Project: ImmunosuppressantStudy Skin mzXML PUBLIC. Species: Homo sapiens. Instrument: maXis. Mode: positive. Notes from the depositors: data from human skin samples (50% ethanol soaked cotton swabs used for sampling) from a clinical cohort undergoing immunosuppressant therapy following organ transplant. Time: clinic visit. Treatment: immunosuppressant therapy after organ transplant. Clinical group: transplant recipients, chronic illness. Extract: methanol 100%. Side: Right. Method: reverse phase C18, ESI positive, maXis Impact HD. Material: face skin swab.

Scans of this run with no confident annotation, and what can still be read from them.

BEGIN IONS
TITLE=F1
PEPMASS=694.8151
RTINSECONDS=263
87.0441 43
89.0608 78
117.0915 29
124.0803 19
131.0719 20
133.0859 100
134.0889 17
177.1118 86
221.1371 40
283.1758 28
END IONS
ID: Small ions: 117.0915 C6H13O2+, 87.0441 C4H7O2+. No formula scored well. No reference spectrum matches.

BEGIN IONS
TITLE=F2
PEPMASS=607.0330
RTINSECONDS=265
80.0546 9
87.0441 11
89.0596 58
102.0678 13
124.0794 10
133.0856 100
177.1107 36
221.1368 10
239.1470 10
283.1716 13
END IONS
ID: Small ions: 89.0596 C4H9O2+, 87.0441 C4H7O2+. Commonly read as 89.0596 (polyethylene glycol unit), though other structures fit. No formula scored well. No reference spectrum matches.

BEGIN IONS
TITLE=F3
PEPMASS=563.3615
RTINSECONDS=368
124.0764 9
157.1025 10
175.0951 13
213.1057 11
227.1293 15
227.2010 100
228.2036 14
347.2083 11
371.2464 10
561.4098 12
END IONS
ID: Small ions: 124.0764 C7H10NO+. No formula scored well. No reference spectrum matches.
